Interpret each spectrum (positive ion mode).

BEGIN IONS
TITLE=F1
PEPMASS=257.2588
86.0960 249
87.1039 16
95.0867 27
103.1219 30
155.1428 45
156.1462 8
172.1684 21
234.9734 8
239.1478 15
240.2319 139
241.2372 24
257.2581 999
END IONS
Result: Ion C15H33N2O+, likely [M+H]+ of C15H32N2O; structure open. This scan alone may not settle the call. Retention 263 s.
Peaks: 86.0960: C5H12N+; 103.1219: C5H15N2+; 155.1428: C10H19O+; 172.1684: C10H22NO+ loss of C5H11N; 240.2319: C15H30NO+ loss of NH3; 257.2581: C15H33N2O+ precursor

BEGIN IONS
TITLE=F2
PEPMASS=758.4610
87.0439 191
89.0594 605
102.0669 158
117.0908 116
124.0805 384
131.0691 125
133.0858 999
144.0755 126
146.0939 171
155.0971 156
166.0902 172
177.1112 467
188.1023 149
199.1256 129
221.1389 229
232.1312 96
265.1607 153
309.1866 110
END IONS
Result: Low-mass fragments fit 133.0858 C6H13O3+, 117.0908 C6H13O2+, 89.0594 C4H9O2+, 87.0439 C4H7O2+. Formula: undetermined. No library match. Retention 266 s.

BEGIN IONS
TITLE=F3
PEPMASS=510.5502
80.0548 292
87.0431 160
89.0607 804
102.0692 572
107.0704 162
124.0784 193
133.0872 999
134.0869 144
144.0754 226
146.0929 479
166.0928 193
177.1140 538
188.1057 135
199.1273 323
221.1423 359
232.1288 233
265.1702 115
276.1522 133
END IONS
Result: Low-mass fragments fit 107.0704 C4H11O3+. Formula: undetermined. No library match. Retention 250 s.

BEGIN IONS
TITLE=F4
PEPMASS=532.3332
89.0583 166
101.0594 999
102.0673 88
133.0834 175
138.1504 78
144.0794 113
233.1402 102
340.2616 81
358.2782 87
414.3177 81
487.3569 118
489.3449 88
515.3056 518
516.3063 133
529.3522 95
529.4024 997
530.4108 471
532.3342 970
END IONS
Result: The ion is C23H50NO12+. This scan alone may not settle the call. Retention 215 s.

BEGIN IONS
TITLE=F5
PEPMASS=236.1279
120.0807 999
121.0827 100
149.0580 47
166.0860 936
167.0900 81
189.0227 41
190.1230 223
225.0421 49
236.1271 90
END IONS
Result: Ion formula probably C13H18NO3+. Likely class: Carboxylic acids and derivatives. This scan alone may not settle the call. Retention 221 s.
Peaks: 120.0807: C8H10N+; 166.0860: C9H12NO2+ loss of C4H6O; 190.1230: C12H16NO+ loss of CH2O2; 236.1271: C13H18NO3+ precursor
Structure candidates for C13H17NO3 [M+H]+, most likely first: 2-(2-methylpropanoylamino)-3-phenylpropanoic acid, CC(C)C(=O)NC(Cc1ccccc1)C(=O)O: 0.21; Phe-C4:0, CCCC(=O)NC(Cc1ccccc1)C(=O)O: 0.12; other: 0.67

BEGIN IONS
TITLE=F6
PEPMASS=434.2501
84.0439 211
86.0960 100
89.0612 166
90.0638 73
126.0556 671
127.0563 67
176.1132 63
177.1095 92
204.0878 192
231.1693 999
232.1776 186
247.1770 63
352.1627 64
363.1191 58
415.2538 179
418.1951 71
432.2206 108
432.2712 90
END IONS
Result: Precursor loses C8H13NO5 to 231.1693. Low-mass fragments fit 86.0960 C5H12N+, 84.0439 C4H6NO+. Formula: undetermined. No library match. Retention 192 s.

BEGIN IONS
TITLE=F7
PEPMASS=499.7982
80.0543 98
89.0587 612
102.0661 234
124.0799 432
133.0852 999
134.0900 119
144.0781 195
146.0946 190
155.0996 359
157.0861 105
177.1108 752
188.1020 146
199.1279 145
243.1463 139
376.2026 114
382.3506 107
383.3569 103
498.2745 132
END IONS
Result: Low-mass fragments fit 133.0852 C6H13O3+, 102.0661 C3H8N3O+. Formula: undetermined. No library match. Retention 249 s.

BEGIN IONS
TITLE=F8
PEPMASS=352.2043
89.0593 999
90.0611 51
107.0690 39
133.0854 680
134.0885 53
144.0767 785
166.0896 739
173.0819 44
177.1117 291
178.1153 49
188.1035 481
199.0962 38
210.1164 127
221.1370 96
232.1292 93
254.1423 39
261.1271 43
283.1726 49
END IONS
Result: Low-mass fragments fit 144.0767 C5H10N3O2+, 133.0854 C6H13O3+, 89.0593 C4H9O2+. Formula: undetermined. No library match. Retention 197 s.

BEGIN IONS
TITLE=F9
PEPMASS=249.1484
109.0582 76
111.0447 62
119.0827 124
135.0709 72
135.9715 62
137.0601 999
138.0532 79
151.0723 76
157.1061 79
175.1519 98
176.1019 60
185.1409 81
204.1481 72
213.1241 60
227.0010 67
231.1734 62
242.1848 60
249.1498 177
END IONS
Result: Ion C15H21O3+, likely [M+H]+ of C15H20O3; structure open. Retention 254 s.
Peaks: 111.0447: C6H7O2+; 137.0601: C8H9O2+; 249.1498: C15H21O3+ precursor

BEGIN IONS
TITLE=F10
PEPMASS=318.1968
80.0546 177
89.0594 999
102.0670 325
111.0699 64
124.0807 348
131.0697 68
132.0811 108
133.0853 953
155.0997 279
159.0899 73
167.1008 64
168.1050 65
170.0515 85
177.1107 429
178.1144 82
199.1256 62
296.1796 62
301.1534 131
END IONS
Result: Low-mass fragments fit 89.0594 C4H9O2+. Formula: undetermined. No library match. Retention 196 s.

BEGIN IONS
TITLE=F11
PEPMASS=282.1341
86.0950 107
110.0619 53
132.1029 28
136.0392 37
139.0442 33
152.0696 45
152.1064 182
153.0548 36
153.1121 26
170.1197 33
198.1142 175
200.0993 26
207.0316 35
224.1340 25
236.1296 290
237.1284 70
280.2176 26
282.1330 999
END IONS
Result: Low-mass fragments fit 152.1064 C9H14NO+. Formula: undetermined. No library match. Retention 236 s.

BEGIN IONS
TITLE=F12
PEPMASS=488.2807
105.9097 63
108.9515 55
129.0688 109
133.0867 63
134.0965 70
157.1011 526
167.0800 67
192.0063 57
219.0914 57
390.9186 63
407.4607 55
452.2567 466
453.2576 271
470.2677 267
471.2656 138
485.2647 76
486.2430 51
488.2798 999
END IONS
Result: Low-mass fragments fit 157.1011 C12H13+, 134.0965 C9H12N+. Formula: undetermined. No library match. Retention 255 s.

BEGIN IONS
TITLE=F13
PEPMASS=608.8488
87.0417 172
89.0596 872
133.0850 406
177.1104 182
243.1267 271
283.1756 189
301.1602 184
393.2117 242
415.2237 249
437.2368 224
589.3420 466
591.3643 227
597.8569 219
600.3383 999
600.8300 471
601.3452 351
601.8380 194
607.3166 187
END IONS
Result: Low-mass fragments fit 89.0596 C4H9O2+. Formula: undetermined. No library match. Retention 212 s.

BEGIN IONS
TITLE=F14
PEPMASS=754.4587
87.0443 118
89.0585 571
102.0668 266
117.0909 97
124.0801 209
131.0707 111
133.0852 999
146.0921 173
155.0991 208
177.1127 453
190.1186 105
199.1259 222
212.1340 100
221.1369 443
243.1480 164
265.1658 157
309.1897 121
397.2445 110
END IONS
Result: Low-mass fragments fit 146.0921 C5H12N3O2+, 133.0852 C6H13O3+, 117.0909 C6H13O2+, 87.0443 C4H7O2+. Formula: undetermined. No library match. Retention 267 s.

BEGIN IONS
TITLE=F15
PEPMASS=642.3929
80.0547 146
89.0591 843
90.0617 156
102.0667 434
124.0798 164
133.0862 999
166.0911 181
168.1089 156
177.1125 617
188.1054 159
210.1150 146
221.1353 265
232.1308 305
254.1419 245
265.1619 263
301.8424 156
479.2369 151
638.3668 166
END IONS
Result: Low-mass fragments fit 89.0591 C4H9O2+. Formula: undetermined. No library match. Retention 247 s.

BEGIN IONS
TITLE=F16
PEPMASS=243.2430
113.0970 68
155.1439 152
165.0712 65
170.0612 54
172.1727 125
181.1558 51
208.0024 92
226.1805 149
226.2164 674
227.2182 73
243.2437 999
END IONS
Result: Ion C14H31N2O+, likely [M+H]+ of C14H30N2O; structure open. This scan alone may not settle the call. Retention 256 s.
Peaks: 226.2164: C14H28NO+ loss of NH3; 243.2437: C14H31N2O+ precursor

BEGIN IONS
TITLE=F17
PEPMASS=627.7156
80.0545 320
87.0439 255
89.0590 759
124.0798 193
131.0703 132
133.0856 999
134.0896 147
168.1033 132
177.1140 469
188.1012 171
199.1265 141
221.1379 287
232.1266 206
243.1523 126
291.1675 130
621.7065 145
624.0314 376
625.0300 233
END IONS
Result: Low-mass fragments fit 133.0856 C6H13O3+, 131.0703 C6H11O3+, 89.0590 C4H9O2+, 87.0439 C4H7O2+. Formula: undetermined. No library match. Retention 246 s.

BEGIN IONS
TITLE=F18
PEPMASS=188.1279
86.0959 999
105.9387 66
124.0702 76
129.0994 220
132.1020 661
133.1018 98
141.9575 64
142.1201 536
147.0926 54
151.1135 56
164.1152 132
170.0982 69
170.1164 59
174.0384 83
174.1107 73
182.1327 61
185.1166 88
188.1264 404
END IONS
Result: Ion C9H18NO3+, likely [M+H]+ of C9H17NO3; structure open. Likely class: Carboxylic acids and derivatives. This scan alone may not settle the call. Retention 187 s.
Peaks: 86.0959: C5H12N+; 132.1020: C6H14NO2+ loss of C3H4O; 170.1164: C9H16NO2+ loss of H2O; 188.1264: C9H18NO3+ precursor
Structure candidates for C9H17NO3 [M+H]+, most likely first: 4-methyl-2-(propanoylamino)pentanoic acid, CCC(=O)NC(CC(C)C)C(=O)O: 0.19; other: 0.81

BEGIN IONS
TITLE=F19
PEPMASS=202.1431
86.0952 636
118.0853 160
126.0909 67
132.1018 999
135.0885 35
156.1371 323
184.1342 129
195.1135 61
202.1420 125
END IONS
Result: Ion C10H20NO3+, likely [M+H]+ of C10H19NO3; structure open. Likely class: Carboxylic acids and derivatives. This scan alone may not settle the call. Retention 209 s.
Peaks: 118.0853: C5H12NO2+ loss of C5H8O; 126.0909: C7H12NO+ loss of C3H8O2; 132.1018: C6H14NO2+ loss of C4H6O; 156.1371: C9H18NO+ loss of CH2O2; 202.1420: C10H20NO3+ precursor

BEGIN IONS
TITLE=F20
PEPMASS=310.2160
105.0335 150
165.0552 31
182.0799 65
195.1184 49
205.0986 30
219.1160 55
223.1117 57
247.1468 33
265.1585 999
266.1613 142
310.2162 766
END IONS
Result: The ion is C21H28NO+. This scan alone may not settle the call. Retention 266 s.
Peaks: 105.0335: C7H5O+; 223.1117: C16H15O+ loss of C5H13N; 265.1585: C19H21O+ loss of C2H7N; 310.2162: C21H28NO+ precursor

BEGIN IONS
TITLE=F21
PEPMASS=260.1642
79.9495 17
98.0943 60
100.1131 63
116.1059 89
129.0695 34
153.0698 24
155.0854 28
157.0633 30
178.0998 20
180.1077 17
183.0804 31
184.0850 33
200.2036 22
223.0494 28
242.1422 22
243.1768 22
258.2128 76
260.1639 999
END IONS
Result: Ion C16H22NO2+, likely [M+H]+ of C16H21NO2; structure open. Retention 222 s.

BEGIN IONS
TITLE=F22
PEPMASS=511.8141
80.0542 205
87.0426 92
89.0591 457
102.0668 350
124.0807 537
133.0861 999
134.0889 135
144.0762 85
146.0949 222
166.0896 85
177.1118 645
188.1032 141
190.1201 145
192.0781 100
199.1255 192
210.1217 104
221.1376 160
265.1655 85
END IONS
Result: Low-mass fragments fit 144.0762 C5H10N3O2+, 133.0861 C6H13O3+, 89.0591 C4H9O2+. Formula: undetermined. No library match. Retention 251 s.

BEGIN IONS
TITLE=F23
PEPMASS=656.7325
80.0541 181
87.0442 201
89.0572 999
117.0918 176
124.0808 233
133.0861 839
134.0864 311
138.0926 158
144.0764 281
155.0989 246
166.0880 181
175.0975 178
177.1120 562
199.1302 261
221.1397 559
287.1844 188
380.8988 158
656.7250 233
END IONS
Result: Low-mass fragments fit 144.0764 C5H10N3O2+, 133.0861 C6H13O3+, 87.0442 C4H7O2+. Formula: undetermined. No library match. Retention 248 s.

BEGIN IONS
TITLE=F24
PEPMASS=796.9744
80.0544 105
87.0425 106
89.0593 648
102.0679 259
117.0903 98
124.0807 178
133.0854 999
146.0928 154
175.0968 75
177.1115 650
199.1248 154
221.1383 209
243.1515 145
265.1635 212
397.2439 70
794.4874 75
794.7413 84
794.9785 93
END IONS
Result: Low-mass fragments fit 133.0854 C6H13O3+, 117.0903 C6H13O2+, 89.0593 C4H9O2+. Formula: undetermined. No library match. Retention 268 s.

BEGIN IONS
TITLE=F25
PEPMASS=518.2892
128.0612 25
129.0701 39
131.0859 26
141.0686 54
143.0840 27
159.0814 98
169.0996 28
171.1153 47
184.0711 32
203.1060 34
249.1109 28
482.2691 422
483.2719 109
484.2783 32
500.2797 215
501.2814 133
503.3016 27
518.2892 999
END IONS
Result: Ion formula probably C27H45NNaO5S+. Another ion of the same compound would help confirm this. Retention 243 s.
Peaks: 129.0701: C10H9+; 131.0859: C10H11+; 141.0686: C11H9+; 203.1060: C13H15O2+; 249.1109: C14H17O4+; 500.2797: C27H43NNaO4S+ loss of H2O; 518.2892: C27H45NNaO5S+ precursor

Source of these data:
Species: Homo sapiens
Instrument: maXis
Study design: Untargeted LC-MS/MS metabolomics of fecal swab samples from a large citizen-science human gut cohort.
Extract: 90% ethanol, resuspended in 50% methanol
Clinical group: unhealthy (not otherwise specified)
Material: feces
Data set: AmericanGut3K dataset
Keywords: Fecal
MassIVE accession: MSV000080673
